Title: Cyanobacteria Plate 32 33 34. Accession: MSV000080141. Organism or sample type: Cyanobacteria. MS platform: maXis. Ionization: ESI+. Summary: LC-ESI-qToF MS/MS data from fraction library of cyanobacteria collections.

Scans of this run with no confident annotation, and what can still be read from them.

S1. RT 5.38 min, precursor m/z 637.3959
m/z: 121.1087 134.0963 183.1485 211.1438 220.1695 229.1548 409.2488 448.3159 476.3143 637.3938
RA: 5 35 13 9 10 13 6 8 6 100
label: - [C9H12N+] [C10H19N2O+] [C11H19N2O2+] [C14H22NO+] [C11H21N2O3+] [C25H33N2O3+] [C25H42N3O4+] - [precursor]
Call: Tentative composition C36H53N4O6+. This ion alone may not settle the call.

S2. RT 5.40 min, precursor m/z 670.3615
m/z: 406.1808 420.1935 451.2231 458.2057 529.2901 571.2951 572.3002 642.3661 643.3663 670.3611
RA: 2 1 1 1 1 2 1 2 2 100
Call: Mass differences fit CO to 642.3661.

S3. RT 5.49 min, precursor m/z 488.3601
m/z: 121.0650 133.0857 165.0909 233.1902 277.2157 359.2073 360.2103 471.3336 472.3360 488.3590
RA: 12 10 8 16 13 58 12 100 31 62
label: [C8H9O+] - [C10H13O2+] [C16H25O+ (*CCOc1ccc(C(C)(C)CC(C)(C)C)cc1)] - [C18H31O7+ (*c1ccc(OCCOCCOCCOCCOCCOCCO)cc1)] - [C26H47O7+] - [precursor]
Call: [M+NH4]+ of C26H46O7, probably CC(C)(C)CC(C)(C)c1ccc(OCCOCCOCCOCCOCCOCCO)cc1.
Structure candidates for C26H46O7 [M+NH4]+, most likely first: 76% CC(C)(C)CC(C)(C)c1ccc(OCCOCCOCCOCCOCCOCCO)cc1 | 24% not listed

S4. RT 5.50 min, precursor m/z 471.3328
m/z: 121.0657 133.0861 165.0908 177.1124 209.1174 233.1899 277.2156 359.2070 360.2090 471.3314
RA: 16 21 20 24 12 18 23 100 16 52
label: [C8H9O+] - [C10H13O2+] - [C12H17O3+] [C16H25O+] [C18H29O2+] [C18H31O7+] - [precursor]
Call: Tentatively CC(C)(C)CC(C)(C)c1ccc(OCCOCCOCCOCCOCCOCCO)cc1 (C26H46O7, [M+H]+). Likely class: Benzene and substituted derivatives.
Structure candidates for C26H46O7 [M+H]+, most likely first: 60% CC(C)(C)CC(C)(C)c1ccc(OCCOCCOCCOCCOCCOCCO)cc1 | 40% not listed

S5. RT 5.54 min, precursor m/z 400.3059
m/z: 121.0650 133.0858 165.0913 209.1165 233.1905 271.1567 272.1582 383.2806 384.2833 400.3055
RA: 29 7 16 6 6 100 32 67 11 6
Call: Ion formula C22H42NO5+; adduct and structure open.

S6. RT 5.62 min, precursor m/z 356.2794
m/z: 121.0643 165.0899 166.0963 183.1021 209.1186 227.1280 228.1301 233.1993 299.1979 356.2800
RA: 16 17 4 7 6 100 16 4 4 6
label: [C8H9O+] [C10H13O2+] - [C10H15O3+] - [C12H19O4+] - - - [precursor]
Call: Tentatively CC(C)(C)CC(C)(C)c1ccc(OCCOCCOCCO)cc1 (C20H34O4, [M+NH4]+).
Structure candidates for C20H34O4 [M+NH4]+, most likely first: 62% CC(C)(C)CC(C)(C)c1ccc(OCCOCCOCCO)cc1 | 6% CCCCCC(C)(C)c1ccc(OCCOCCOCCO)cc1 | 32% not listed

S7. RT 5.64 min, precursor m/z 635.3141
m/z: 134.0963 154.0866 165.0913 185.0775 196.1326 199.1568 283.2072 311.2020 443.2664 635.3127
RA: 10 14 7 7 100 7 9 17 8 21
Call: By mass alone: 154.0866 C8H12NO2+, 134.0963 C9H12N+.

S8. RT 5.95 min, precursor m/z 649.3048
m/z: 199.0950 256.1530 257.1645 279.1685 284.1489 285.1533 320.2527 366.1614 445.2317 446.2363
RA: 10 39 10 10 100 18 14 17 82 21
label: - - [C16H21N2O+] [C15H23N2O3+] [C14H22NO5+] - - - - -
Call: C35H45N4O6S+; most likely C35H44N4O6S as [M+H]+. No structure assigned. Likely class: Carboxylic acids and derivatives.
